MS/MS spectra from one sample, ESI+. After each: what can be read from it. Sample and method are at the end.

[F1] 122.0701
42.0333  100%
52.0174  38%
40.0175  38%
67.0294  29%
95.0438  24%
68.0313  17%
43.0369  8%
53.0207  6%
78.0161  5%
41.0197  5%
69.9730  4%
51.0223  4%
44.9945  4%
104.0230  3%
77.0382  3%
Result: Small ions: 67.0294 C3H3N2+, 42.0333 C2H4N+. No confident formula. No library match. Eluted at 1328 s.

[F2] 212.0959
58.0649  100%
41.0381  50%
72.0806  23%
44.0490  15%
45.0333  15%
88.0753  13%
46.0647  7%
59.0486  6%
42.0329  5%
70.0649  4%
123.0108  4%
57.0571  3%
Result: Likely C[N+](C)(CCO)CCCS(=O)(=O)[O-] (C7H18NO4S, [M]+). Likely class: Organic sulfonic acids and derivatives. Eluted at 1348 s.
Annotated peaks: 123.0108 C3H7O3S+ (C4H11NO lost); 88.0753 C4H10NO+; 72.0806 C4H10N+; 70.0649 C4H8N+; 59.0486 C3H7O+; 58.0649 C3H8N+ dimethyliminium; 46.0647 C2H8N+; 45.0333 C2H5O+; 44.0490 C2H6N+; 42.0329 C2H4N+; 41.0381 C3H5+
Structure candidates for C7H17NO4S [M]+, most likely first: C[N+](C)(CCO)CCCS(=O)(=O)[O-], p=81%; not listed, p=19%

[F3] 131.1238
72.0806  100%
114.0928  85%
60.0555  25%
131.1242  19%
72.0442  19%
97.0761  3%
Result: No confident formula. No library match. Eluted at 1350 s.

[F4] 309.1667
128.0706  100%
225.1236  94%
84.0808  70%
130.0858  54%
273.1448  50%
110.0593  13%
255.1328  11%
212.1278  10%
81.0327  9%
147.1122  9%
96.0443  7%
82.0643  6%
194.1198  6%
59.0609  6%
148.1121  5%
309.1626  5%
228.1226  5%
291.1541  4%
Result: Likely fructosyl-lysine, NC(CCCCNCC(=O)C(O)C(O)C(O)CO)C(=O)O (C12H24N2O7, [M+H]+). Likely class: Carboxylic acids and derivatives. Eluted at 1317 s.
Annotated peaks: 309.1626 C12H25N2O7+ (precursor); 291.1541 C12H23N2O6+ (H2O lost); 273.1448 C12H21N2O5+ (2 H2O lost); 255.1328 C12H19N2O4+ (3 H2O lost); 228.1226 C11H18NO4+ (CH7NO3 lost); 225.1236 C11H17N2O3+ (CH8O4 lost); 212.1278 C11H18NO3+ (CH7NO4 lost); 148.1121 C10H14N+; 147.1122 C6H15N2O2+ (*NCCCCC(N)C(=O)O); 130.0858 C6H12NO2+ (*CCCCC(N)C(=O)O); 128.0706 C6H10NO2+; 110.0593 C6H8NO+; 96.0443 C5H6NO+; 84.0808 C5H10N+; 82.0643 C5H8N+; 81.0327 C5H5O+; 59.0609 C2H7N2+
Structure candidates for C12H24N2O7 [M+H]+, most likely first: fructosyl-lysine, NC(CCCCNCC(=O)C(O)C(O)C(O)CO)C(=O)O, p=80%; not listed, p=20%

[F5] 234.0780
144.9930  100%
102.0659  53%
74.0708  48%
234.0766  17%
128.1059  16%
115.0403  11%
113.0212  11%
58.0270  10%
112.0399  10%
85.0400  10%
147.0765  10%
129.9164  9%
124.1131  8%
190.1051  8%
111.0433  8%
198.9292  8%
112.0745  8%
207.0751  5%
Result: C7H17NNaO4S+; most likely C7H17NO4S as [M+Na]+. No structure assigned. Likely class: Organic sulfonic acids and derivatives. This scan alone may not settle the call. Eluted at 1307 s.
Annotated peaks: 234.0766 C7H17NNaO4S+ (precursor); 144.9930 C3H6NaO3S+ (C4H11NO lost); 128.1059 C7H14NO+; 113.0212 C3H6NaO3+; 112.0745 C6H10NO+; 112.0399 C5H6NO2+; 111.0433 C6H7O2+
Structure candidates for C7H17NO4S [M+Na]+, most likely first: C[N+](C)(CCO)CCCS(=O)(=O)[O-], p=37%; not listed, p=63%

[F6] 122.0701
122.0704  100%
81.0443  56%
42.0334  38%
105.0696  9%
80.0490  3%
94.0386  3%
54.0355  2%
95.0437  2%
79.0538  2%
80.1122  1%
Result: Small ions: 81.0443 C4H5N2+, 80.0490 C5H6N+, 42.0334 C2H4N+. No confident formula. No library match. Eluted at 1337 s.

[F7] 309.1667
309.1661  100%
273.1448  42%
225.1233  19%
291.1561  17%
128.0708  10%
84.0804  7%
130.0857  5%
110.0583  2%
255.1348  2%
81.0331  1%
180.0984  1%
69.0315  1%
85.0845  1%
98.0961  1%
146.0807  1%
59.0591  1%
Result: Tentatively fructosyl-lysine, NC(CCCCNCC(=O)C(O)C(O)C(O)CO)C(=O)O (C12H24N2O7, [M+H]+). Likely class: Carboxylic acids and derivatives. Eluted at 1318 s.
Annotated peaks: 309.1661 C12H25N2O7+ (precursor); 273.1448 C12H21N2O5+ (2 H2O lost); 225.1233 C11H17N2O3+ (CH8O4 lost); 130.0857 C6H12NO2+; 128.0708 C6H10NO2+; 84.0804 C5H10N+
Structure candidates for C12H24N2O7 [M+H]+, most likely first: fructosyl-lysine, NC(CCCCNCC(=O)C(O)C(O)C(O)CO)C(=O)O, p=65%; NC(CCCCNC(C=O)C(O)C(O)C(O)CO)C(=O)O, p=4%; NC(CCCCNCC1(O)OCC(O)C(O)C1O)C(=O)O, p=3%; NCCCCC(NCC(=O)C(O)C(O)C(O)CO)C(=O)O, p=3%; not listed, p=25%

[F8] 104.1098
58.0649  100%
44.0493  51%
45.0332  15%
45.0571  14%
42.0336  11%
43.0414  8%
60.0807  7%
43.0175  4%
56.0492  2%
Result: No confident formula. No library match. Eluted at 1333 s.

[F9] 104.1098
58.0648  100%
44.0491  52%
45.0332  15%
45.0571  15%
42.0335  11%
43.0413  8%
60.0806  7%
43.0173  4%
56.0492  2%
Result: No confident formula. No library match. Eluted at 1306 s.

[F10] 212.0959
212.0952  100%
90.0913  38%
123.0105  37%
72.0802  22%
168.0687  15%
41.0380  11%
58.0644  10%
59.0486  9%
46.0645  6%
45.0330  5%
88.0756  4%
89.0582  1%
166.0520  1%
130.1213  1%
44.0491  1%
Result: The ion is C7H18NO4S+. Likely class: Organic sulfonic acids and derivatives. Eluted at 1309 s.
Annotated peaks: 212.0952 C7H18NO4S+ (precursor); 168.0687 C5H14NO3S+ (C2H4O lost); 123.0105 C3H7O3S+ (C4H11NO lost); 90.0913 C4H12NO+; 88.0756 C4H10NO+; 72.0802 C4H10N+; 59.0486 C3H7O+; 58.0644 C3H8N+; 46.0645 C2H8N+; 45.0330 C2H5O+; 41.0380 C3H5+
Structure candidates for C7H17NO4S [M+H]+, most likely first: C[N+](C)(CCO)CCCS(=O)(=O)[O-], p=30%; not listed, p=70%

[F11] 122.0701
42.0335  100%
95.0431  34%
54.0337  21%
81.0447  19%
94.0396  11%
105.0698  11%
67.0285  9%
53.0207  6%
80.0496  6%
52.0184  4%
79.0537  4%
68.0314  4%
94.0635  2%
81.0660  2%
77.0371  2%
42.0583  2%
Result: Small ions: 94.0396 C4H4N3+, 81.0447 C4H5N2+, 80.0496 C5H6N+, 67.0285 C3H3N2+, 54.0337 C3H4N+, 42.0335 C2H4N+. No confident formula. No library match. Eluted at 1327 s.

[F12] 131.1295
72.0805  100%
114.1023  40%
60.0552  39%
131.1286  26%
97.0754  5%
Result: Likely Agmatine, N=C(N)NCCCCN or a close isomer (C5H14N4, [M+H]+). Likely class: Organonitrogen compounds. Eluted at 1296 s.
Annotated peaks: 131.1286 C5H15N4+ (precursor); 114.1023 C5H12N3+ (NH3 lost); 72.0805 C4H10N+ (CH5N3 lost)
Structure candidates for C5H14N4 [M+H]+, most likely first: Agmatine, N=C(N)NCCCCN, p=47%; not listed, p=53%

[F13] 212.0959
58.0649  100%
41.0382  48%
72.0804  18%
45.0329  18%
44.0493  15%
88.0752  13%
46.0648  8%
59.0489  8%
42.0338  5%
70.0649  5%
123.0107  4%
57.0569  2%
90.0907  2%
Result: Likely C[N+](C)(CCO)CCCS(=O)(=O)[O-] (C7H18NO4S, [M]+). Likely class: Organic sulfonic acids and derivatives. Eluted at 1341 s.
Annotated peaks: 88.0752 C4H10NO+; 72.0804 C4H10N+; 70.0649 C4H8N+; 59.0489 C3H7O+; 58.0649 C3H8N+ dimethyliminium; 46.0648 C2H8N+; 45.0329 C2H5O+; 44.0493 C2H6N+; 42.0338 C2H4N+; 41.0382 C3H5+
Structure candidates for C7H17NO4S [M]+, most likely first: C[N+](C)(CCO)CCCS(=O)(=O)[O-], p=81%; not listed, p=19%

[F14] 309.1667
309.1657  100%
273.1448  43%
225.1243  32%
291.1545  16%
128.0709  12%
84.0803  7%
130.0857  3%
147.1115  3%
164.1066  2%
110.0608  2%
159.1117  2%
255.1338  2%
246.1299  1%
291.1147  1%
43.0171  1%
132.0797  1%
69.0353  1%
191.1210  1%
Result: Tentatively fructosyl-lysine, NC(CCCCNCC(=O)C(O)C(O)C(O)CO)C(=O)O (C12H24N2O7, [M+H]+). Likely class: Carboxylic acids and derivatives. Eluted at 1317 s.
Annotated peaks: 309.1657 C12H25N2O7+ (precursor); 291.1545 C12H23N2O6+ (H2O lost); 273.1448 C12H21N2O5+ (2 H2O lost); 164.1066 C10H14NO+; 147.1115 C6H15N2O2+; 130.0857 C6H12NO2+; 128.0709 C6H10NO2+; 110.0608 C6H8NO+; 84.0803 C5H10N+
Structure candidates for C12H24N2O7 [M+H]+, most likely first: fructosyl-lysine, NC(CCCCNCC(=O)C(O)C(O)C(O)CO)C(=O)O, p=65%; NC(CCCCNC(C=O)C(O)C(O)C(O)CO)C(=O)O, p=4%; NC(CCCCNCC1(O)OCC(O)C(O)C1O)C(=O)O, p=3%; NCCCCC(NCC(=O)C(O)C(O)C(O)CO)C(=O)O, p=3%; not listed, p=25%

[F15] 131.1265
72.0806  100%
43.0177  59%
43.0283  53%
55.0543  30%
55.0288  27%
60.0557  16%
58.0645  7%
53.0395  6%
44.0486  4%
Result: No confident formula. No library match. Eluted at 1358 s.

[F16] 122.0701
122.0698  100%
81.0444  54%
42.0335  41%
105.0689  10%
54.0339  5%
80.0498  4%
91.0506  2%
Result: Small ions: 81.0444 C4H5N2+, 54.0339 C3H4N+, 42.0335 C2H4N+. No confident formula. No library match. Eluted at 1327 s.

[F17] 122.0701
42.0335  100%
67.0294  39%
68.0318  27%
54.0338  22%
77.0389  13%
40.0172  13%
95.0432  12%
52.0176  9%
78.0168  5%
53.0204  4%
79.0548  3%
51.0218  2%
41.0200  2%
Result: Small ions: 67.0294 C3H3N2+, 54.0338 C3H4N+, 52.0176 C3H2N+, 42.0335 C2H4N+. No confident formula. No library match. Eluted at 1338 s.

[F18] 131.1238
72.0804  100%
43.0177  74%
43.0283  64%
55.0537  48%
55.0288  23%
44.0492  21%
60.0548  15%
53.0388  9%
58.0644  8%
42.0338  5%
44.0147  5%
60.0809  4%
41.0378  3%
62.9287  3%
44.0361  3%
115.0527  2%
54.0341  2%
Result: No confident formula. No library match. Eluted at 1355 s.

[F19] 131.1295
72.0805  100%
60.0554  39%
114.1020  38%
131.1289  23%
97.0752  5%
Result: Likely Agmatine, N=C(N)NCCCCN or a close isomer (C5H14N4, [M+H]+). Likely class: Organonitrogen compounds. Eluted at 1325 s.
Annotated peaks: 131.1289 C5H15N4+ (precursor); 114.1020 C5H12N3+ (NH3 lost); 72.0805 C4H10N+ (CH5N3 lost)
Structure candidates for C5H14N4 [M+H]+, most likely first: Agmatine, N=C(N)NCCCCN, p=47%; not listed, p=53%

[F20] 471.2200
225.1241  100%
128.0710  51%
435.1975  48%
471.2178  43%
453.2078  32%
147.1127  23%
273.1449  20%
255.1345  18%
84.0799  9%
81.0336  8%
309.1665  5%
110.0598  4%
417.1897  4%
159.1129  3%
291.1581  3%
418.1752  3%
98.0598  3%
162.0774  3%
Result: The ion is C18H35N2O12+. Eluted at 1316 s.
Annotated peaks: 471.2178 C18H35N2O12+ (precursor); 453.2078 C18H33N2O11+ (H2O lost); 435.1975 C18H31N2O10+ (2 H2O lost); 147.1127 C6H15N2O2+; 128.0710 C6H10NO2+; 84.0799 C5H10N+; 81.0336 C5H5O+

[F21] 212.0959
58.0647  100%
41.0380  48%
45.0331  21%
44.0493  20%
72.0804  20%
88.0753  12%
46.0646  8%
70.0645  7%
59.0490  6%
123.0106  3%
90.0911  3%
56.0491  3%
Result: Likely C[N+](C)(CCO)CCCS(=O)(=O)[O-] (C7H18NO4S, [M]+). Likely class: Organic sulfonic acids and derivatives. Eluted at 1309 s.
Annotated peaks: 88.0753 C4H10NO+; 72.0804 C4H10N+; 70.0645 C4H8N+; 59.0490 C3H7O+; 58.0647 C3H8N+ dimethyliminium; 46.0646 C2H8N+; 45.0331 C2H5O+; 44.0493 C2H6N+; 41.0380 C3H5+
Structure candidates for C7H17NO4S [M]+, most likely first: C[N+](C)(CCO)CCCS(=O)(=O)[O-], p=81%; not listed, p=19%

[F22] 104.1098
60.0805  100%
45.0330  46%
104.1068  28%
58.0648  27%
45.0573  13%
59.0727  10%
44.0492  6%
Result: No confident formula. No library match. Eluted at 1336 s.

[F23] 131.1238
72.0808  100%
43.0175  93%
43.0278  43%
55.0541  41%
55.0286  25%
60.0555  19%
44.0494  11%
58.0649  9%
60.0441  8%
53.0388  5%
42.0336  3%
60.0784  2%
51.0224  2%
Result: No confident formula. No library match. Eluted at 1351 s.

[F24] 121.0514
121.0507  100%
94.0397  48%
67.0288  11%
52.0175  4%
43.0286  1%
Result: Likely Purine, c1ncc2nc[nH]c2n1 (C5H4N4, [M+H]+). Eluted at 1295 s.
Annotated peaks: 121.0507 C5H5N4+ (precursor); 94.0397 C4H4N3+ (HCN lost); 67.0288 C3H3N2+ (C2H2N2 lost); 52.0175 C3H2N+ (C2H3N3 lost)
Structure candidates for C5H4N4 [M+H]+, most likely first: Purine, c1ncc2nc[nH]c2n1, p=86%; not listed, p=14%

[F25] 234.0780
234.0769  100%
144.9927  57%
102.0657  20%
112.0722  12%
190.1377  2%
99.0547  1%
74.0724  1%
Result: Tentatively C[N+](C)(CCO)CCCS(=O)(=O)[O-] (C7H17NO4S, [M+Na]+). Likely class: Organic sulfonic acids and derivatives. Eluted at 1306 s.
Annotated peaks: 234.0769 C7H17NNaO4S+ (precursor); 144.9927 C3H6NaO3S+ (C4H11NO lost); 112.0722 C4H11NNaO+
Structure candidates for C7H17NO4S [M+Na]+, most likely first: C[N+](C)(CCO)CCCS(=O)(=O)[O-], p=68%; not listed, p=32%

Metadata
Organism: Mus musculus
Mass spectrometer: Agilent 6545 series quadrupole
This injection: material: feces; strain: C57BL/6; mouse group: A; time: day 9
Title: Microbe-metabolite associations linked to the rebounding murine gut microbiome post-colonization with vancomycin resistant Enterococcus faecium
